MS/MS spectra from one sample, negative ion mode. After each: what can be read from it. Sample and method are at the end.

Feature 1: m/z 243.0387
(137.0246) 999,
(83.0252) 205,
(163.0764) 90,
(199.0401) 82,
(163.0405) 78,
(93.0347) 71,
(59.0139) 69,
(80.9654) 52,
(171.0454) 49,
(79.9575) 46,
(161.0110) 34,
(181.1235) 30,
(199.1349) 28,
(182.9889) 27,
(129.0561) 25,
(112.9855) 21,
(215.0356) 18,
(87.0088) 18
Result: Formula candidates: C5H12N2O7P- (score 0.14, explains 50%). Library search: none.

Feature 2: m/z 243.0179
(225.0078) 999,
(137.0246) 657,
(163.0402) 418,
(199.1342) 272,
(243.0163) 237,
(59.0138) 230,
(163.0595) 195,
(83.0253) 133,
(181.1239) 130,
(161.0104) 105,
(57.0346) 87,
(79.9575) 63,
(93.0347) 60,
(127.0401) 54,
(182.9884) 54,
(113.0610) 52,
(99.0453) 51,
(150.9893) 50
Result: Neutral losses: H2O to 225.0078. Formula candidates: C9H8ClN2O4- (score 0.26, explains 57%). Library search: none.

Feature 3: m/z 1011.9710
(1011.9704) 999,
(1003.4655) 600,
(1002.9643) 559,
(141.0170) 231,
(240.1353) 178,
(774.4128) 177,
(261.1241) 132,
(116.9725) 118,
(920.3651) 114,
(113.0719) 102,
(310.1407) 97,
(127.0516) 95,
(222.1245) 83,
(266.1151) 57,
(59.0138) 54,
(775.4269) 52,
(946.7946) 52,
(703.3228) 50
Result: Formula: undetermined. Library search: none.

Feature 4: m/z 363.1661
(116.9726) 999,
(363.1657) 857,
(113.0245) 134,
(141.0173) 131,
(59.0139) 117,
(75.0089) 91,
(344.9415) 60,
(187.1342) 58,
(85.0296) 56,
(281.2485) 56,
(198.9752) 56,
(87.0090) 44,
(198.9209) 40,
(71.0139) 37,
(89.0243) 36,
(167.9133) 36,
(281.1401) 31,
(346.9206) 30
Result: Formula: undetermined. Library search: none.

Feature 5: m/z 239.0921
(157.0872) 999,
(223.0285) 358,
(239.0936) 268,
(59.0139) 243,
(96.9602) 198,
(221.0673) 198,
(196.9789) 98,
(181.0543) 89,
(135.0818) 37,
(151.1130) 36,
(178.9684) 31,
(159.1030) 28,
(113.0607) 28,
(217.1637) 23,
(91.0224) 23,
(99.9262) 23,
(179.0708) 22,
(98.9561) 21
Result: Tentative composition C12H15O5-.
Peak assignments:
  239.0936 C12H15O5- (precursor)
  157.0872 C8H13O3- loss of C4H2O2
  59.0139 C2H3O2-

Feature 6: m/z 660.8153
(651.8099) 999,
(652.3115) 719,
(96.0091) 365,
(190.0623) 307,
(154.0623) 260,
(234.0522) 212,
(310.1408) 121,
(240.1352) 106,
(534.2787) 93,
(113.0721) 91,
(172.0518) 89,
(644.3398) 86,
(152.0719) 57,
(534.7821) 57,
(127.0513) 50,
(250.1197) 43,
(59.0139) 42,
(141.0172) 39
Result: Formula: undetermined. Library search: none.

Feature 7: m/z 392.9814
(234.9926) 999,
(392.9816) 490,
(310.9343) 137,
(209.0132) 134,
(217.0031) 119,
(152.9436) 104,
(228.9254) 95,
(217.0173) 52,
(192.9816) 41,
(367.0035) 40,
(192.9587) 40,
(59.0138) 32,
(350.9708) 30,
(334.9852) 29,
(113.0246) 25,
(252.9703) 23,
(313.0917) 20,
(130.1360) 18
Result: Formula candidates: C10H9N4O9S2- (score 0.13, explains 65%). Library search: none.

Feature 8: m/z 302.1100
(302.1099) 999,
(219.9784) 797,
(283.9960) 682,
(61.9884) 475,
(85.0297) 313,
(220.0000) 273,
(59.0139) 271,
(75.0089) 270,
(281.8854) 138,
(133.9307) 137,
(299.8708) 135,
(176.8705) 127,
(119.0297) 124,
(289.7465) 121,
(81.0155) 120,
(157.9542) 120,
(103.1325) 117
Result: Formula: undetermined. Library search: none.

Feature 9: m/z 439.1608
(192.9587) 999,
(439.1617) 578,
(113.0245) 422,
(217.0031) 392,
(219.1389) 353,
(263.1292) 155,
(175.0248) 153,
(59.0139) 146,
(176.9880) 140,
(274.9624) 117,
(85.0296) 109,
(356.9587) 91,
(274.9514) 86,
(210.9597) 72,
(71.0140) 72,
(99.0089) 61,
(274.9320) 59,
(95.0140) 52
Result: Ion C21H27O10-, likely [M-H]- of C21H28O10; structure open.

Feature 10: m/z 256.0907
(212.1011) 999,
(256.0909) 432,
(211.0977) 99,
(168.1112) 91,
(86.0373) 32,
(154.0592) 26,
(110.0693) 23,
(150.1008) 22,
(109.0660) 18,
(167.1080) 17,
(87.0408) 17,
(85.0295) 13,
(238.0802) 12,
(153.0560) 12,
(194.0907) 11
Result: The ion is C12H15O6-. What was isolated is the M+1 isotope of that ion.

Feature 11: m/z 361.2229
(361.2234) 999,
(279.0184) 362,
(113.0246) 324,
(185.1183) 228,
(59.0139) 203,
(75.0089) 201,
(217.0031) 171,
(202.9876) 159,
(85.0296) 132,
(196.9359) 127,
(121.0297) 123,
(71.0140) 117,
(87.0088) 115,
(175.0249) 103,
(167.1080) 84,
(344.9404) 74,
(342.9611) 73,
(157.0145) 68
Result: Ion C18H33O7-, likely [M-H]- of C18H34O7; structure open.
Candidates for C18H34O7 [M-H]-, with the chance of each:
  CCCCCCCCCCCCOC1OC(C(O)C(=O)O)C(O)C1O 0.16
  6-dodecoxy-3,4,5-trihydroxyoxane-2-carboxylic acid, CCCCCCCCCCCCOC1OC(C(=O)O)C(O)C(O)C1O (in silico) 0.05
  not listed 0.79
Peak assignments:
  361.2234 C18H33O7- (precursor)
  185.1183 C10H17O3-
  175.0249 C6H7O6-
  167.1080 C10H15O2-
  157.0145 C6H5O5-
  121.0297 C7H5O2-
  113.0246 C5H5O3-
  87.0088 C3H3O3-
  85.0296 C4H5O2-
  75.0089 C2H3O3-
  71.0140 C3H3O2-
  59.0139 C2H3O2-

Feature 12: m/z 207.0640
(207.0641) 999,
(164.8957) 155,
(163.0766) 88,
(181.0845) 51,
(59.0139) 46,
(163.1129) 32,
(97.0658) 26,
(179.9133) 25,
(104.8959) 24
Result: The ion is C9H12NaO4-. Another ion of the same compound would help confirm this.

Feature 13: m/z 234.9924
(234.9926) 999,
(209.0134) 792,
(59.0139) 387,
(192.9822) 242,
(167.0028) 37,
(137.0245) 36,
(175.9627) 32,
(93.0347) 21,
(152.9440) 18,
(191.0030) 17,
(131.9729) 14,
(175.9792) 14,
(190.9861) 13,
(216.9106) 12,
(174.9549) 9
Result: Neutral losses: C2H2O to 192.9822. Formula: undetermined. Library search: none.

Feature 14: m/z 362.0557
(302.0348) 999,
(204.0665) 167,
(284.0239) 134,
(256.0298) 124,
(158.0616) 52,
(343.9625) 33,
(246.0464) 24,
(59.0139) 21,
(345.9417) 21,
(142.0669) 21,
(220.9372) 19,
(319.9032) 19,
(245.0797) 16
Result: Neutral losses: C2H4O2 to 302.0348. Formula candidates: C13H18NO7P2- (score 0.38, explains 74%). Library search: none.

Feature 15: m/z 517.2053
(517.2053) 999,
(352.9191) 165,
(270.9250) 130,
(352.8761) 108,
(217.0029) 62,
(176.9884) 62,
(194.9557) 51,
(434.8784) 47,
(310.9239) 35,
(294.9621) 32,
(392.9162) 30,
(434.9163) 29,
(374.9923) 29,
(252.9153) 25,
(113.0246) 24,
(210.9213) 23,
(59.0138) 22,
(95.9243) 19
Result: The ion is C25H34NaO10-. Another ion of the same compound would help confirm this.

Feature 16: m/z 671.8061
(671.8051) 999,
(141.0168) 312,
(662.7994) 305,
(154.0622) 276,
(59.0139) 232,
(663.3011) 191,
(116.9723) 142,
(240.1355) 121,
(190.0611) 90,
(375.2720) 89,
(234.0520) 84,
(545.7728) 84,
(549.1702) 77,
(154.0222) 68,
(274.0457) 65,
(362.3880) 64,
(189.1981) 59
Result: Formula: undetermined. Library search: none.

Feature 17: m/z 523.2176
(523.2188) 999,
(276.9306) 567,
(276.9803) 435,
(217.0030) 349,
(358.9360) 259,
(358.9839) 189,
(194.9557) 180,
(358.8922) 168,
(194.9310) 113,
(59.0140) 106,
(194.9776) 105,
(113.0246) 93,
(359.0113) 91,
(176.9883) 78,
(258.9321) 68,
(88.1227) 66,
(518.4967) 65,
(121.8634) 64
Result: Tentative composition C26H35O11-. Much of the strong signal is not assigned to this ion.

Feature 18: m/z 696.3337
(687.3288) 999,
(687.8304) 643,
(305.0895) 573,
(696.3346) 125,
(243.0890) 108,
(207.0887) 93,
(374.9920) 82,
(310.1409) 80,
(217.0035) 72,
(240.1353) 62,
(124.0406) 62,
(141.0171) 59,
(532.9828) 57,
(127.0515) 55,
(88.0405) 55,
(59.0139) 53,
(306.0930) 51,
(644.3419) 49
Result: Formula: undetermined. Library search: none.

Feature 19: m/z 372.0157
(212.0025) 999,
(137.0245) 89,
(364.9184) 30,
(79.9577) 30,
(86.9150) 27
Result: Formula candidates: C14H12Cl2N3O5- (score 0.13, explains 72%). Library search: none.

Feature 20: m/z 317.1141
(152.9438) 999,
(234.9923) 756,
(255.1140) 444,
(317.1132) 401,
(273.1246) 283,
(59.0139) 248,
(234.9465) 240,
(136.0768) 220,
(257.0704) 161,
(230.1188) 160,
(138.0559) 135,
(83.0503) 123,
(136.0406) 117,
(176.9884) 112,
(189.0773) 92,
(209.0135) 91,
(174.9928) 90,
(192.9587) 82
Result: Neutral losses: CO2 to 273.1246. Formula: undetermined. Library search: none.

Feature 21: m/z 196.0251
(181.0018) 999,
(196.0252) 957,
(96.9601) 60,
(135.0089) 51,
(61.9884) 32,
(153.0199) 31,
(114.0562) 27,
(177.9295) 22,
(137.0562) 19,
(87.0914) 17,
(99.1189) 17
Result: [M-H]- of C8H7NO5, probably 5-Nitrovanillin, COc1cc(C=O)cc([N+](=O)[O-])c1O.
Candidates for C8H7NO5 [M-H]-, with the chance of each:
  5-Nitrovanillin, COc1cc(C=O)cc([N+](=O)[O-])c1O 0.72
  not listed 0.28

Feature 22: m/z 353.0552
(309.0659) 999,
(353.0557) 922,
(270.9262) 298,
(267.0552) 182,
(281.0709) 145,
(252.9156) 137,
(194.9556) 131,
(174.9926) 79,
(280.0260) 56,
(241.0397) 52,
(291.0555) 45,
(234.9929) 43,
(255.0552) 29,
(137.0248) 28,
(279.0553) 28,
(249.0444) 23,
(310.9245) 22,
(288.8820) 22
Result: Neutral losses: CO2 to 309.0659, C3H2O3 to 267.0552. Formula: undetermined. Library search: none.

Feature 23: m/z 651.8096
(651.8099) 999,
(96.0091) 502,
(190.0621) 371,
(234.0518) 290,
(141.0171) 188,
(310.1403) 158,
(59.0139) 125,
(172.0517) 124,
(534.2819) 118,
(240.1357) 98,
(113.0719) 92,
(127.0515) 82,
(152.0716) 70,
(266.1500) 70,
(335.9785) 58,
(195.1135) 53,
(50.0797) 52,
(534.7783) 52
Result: Formula: undetermined. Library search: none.

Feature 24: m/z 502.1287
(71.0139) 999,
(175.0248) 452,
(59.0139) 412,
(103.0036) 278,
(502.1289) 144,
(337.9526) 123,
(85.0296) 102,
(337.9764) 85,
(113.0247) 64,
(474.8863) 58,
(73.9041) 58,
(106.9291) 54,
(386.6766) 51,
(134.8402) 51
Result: Formula candidates: C31H20NO6- (score 0.67, explains 65%); C23H24N3O8S- (score 0.30, explains 65%). If right, neutral C31H21NO6, [M-H]-. Assuming C31H20NO6-: fragments: 175.0248 C6H7O6-, 113.0247 C5H5O3-, 103.0036 C3H3O4-, 85.0296 C4H5O2-, 71.0139 C3H3O2-, 59.0139 C2H3O2-. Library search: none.

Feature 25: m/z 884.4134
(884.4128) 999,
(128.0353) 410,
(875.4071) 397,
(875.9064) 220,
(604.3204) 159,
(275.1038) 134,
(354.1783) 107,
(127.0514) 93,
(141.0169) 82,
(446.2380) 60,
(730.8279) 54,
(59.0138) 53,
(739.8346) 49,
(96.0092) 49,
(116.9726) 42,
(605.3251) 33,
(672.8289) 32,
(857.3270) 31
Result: Formula: undetermined. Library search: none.
